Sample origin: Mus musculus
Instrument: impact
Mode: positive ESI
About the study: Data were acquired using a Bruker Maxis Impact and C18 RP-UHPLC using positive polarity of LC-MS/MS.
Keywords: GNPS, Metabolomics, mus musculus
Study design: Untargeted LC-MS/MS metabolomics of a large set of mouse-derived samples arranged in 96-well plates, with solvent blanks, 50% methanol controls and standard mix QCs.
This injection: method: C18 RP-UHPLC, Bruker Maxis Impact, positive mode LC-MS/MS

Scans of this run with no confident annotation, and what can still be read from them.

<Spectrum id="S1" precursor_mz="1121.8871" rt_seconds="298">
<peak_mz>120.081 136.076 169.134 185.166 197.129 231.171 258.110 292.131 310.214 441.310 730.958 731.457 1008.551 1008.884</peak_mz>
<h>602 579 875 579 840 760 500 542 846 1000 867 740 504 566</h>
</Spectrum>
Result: Low-mass fragments fit 136.076 C8H10NO+, 120.081 C8H10N+. Often a marker: 136.076 (tyrosine immonium), 120.081 (phenylalanine immonium); isomers are possible.

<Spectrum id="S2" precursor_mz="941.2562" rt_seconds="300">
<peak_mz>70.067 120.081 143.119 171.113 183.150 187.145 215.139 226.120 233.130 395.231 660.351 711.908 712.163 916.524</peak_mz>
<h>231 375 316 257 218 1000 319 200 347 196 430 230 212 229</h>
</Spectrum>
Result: Low-mass fragments fit 143.119 C7H15N2O+, 120.081 C8H10N+. Often a marker: 120.081 (phenylalanine immonium); isomers are possible.

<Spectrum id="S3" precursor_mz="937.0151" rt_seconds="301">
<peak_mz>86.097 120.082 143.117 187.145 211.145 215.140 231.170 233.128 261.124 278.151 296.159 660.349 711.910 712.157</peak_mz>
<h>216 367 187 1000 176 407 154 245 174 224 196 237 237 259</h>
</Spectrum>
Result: Low-mass fragments fit 120.082 C8H10N+, 86.097 C5H12N+. Often a marker: 120.082 (phenylalanine immonium), 86.097 (leucine or isoleucine immonium); isomers are possible.

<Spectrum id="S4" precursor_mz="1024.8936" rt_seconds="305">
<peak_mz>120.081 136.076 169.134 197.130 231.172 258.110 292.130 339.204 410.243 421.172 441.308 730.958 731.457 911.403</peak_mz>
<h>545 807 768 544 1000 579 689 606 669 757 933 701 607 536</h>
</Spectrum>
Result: Low-mass fragments fit 120.081 C8H10N+. Often a marker: 120.081 (phenylalanine immonium); isomers are possible.

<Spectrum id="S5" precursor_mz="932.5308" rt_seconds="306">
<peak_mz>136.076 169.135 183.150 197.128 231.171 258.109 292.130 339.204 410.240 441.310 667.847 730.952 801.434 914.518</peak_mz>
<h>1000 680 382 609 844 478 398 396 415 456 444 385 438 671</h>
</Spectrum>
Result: Precursor loses H2O to 914.518. Low-mass fragments fit 169.135 C9H17N2O+.

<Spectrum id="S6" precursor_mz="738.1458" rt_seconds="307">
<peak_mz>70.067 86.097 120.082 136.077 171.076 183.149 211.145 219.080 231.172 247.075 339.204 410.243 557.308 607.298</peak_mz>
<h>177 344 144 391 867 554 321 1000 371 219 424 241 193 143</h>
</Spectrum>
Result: Low-mass fragments fit 171.076 C7H11N2O3+, 136.077 C8H10NO+, 120.082 C8H10N+, 86.097 C5H12N+. Often a marker: 136.077 (tyrosine immonium), 86.097 (leucine or isoleucine immonium); isomers are possible.

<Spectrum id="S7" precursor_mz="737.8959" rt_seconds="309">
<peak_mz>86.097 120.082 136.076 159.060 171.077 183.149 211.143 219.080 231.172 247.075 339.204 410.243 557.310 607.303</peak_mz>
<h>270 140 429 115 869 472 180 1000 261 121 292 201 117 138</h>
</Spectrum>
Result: Low-mass fragments fit 86.097 C5H12N+. Often a marker: 86.097 (leucine or isoleucine immonium); isomers are possible.

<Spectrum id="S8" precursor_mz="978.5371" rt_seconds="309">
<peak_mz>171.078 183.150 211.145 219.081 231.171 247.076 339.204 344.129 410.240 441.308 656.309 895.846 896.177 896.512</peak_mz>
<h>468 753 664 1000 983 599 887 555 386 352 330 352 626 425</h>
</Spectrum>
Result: Unassigned.

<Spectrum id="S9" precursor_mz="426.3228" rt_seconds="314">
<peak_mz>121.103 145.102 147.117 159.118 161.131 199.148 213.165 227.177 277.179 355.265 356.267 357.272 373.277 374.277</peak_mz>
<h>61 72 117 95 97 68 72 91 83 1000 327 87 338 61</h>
<label>"" "C11H13+" "C11H15+" "C12H15+" "" "C15H19+" "C16H21+" "" "" "C24H35O2+ (loss of H9NO3)" "" "" "" ""</label>
</Spectrum>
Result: Likely cholic acid, CC(CCC(=O)O)C1CCC2C3C(O)CC4CC(O)CCC4(C)C3CC(O)C12C or a close isomer (C24H40O5, [M+NH4]+). Likely class: Steroids and steroid derivatives. A better scan would help confirm this. Estimated probability 0.87.
Chance of each structure for C24H40O5 [M+NH4]+: cholic acid, CC(CCC(=O)O)C1CCC2C3C(O)CC4CC(O)CCC4(C)C3CC(O)C12C 33% | Muricholic acid, CC(CCC(=O)O)C1CCC2C3C(O)C(O)C4CC(O)CCC4(C)C3CCC12C 14% | 1,3,12-Trihydroxycholan-24-oic acid, CC(CCC(=O)O)C1CCC2C3CCC4CC(O)CC(O)C4(C)C3CC(O)C12C 4% | avicholic acid, CC(CCC(=O)O)C1C(O)CC2C3C(O)CC4CC(O)CCC4(C)C3CCC21C 4% | 6a,12a-Dihydroxylithocholic acid, CC(CCC(=O)O)C1CCC2C3CC(O)C4CC(O)CCC4(C)C3CC(O)C12C 3% | something else 42%

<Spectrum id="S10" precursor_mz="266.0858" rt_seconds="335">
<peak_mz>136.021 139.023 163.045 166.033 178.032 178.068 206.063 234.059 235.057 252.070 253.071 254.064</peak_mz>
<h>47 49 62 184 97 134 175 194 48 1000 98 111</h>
<label>"" "" "" "C8H8NOS+" "C9H8NOS+ (loss of C4H8O2)" "" "C11H12NOS+ (loss of C2H4O2)" "C12H12NO2S+ (loss of CH4O)" "" "C12H14NO3S+ (loss of CH2)" "" ""</label>
</Spectrum>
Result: Ion C13H16NO3S+, likely [M+H]+ of C13H15NO3S; structure open. Estimated probability 0.82.

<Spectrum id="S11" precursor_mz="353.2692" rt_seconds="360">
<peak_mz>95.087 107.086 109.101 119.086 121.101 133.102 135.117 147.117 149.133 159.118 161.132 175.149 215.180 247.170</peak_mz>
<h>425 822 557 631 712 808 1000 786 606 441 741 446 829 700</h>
<label>"" "C8H11+" "C8H13+" "C9H11+" "C9H13+" "C10H13+" "C10H15+" "C11H15+" "C11H17+" "C12H15+" "C12H17+" "C13H19+" "" ""</label>
</Spectrum>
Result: Ion C21H37O4+, likely [M+H]+ of C21H36O4; structure open. Estimated probability 0.80.

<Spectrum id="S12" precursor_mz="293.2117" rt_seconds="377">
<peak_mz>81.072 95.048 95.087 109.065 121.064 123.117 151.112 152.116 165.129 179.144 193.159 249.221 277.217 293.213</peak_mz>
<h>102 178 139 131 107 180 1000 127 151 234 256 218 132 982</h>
<label>"" "C6H7O+" "C7H11+" "C7H9O+" "C8H9O+" "C9H15+" "C10H15O+" "" "" "C12H19O+" "C13H21O+" "C17H29O+ (loss of CO2)" "" "C18H29O3+ (precursor)"</label>
</Spectrum>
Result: Ion C18H29O3+, likely [M+H]+ of C18H28O3; structure open. Estimated probability 0.76.

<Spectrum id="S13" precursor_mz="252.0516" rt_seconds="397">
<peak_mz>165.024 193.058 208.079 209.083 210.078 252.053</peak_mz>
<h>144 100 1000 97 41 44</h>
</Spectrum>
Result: Tentative formulas, best first: C12H14NOS2+ (score 0.37, explains 65%).

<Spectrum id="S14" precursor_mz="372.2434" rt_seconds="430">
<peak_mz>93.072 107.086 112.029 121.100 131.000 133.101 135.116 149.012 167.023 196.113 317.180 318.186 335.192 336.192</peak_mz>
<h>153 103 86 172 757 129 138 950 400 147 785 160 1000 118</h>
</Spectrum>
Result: Low-mass fragments fit 133.101 C10H13+, 107.086 C8H11+.

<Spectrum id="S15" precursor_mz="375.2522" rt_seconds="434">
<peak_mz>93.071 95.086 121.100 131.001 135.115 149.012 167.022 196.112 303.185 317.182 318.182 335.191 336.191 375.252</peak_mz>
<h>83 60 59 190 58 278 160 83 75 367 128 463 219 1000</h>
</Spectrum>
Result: Low-mass fragments fit 95.086 C7H11+, 93.071 C7H9+.
